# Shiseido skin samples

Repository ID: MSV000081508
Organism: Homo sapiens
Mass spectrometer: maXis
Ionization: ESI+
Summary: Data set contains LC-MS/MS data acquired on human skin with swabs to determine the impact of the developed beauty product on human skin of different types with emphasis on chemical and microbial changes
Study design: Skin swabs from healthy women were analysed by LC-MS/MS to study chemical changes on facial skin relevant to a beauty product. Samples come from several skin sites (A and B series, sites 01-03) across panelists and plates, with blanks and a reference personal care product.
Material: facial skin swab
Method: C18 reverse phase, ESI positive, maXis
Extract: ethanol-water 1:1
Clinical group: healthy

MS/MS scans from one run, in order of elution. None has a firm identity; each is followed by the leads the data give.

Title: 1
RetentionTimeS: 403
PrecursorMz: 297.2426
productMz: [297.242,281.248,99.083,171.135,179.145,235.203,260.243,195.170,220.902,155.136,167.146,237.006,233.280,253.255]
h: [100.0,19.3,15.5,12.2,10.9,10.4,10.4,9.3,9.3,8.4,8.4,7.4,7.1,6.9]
Ion formula probably C16H34NaO3+. Another ion of the same compound would help confirm this.

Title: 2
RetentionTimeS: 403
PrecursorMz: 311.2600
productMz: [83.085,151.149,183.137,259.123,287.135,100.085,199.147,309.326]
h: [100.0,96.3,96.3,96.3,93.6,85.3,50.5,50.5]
Ion formula probably C19H35O3+. Another ion of the same compound would help confirm this.

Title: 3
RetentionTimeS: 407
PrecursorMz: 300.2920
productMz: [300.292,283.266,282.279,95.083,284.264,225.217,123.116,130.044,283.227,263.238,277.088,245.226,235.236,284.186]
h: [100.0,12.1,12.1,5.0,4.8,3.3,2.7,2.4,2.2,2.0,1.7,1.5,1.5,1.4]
[M+H]+ of C18H37NO2; a weak lead is Palmitoylethanolamide, CCCCCCCCCCCCCCCC(=O)NCCO or something close to it. Confidence 0.57.
Ranked candidates for C18H37NO2 [M+H]+: Palmitoylethanolamide, CCCCCCCCCCCCCCCC(=O)NCCO, p=0.23; none of these, p=0.77
Peaks: 123.116: C9H15+; 282.279: C18H36NO+; 283.266: C18H35O2+; 300.292: C18H38NO2+ precursor
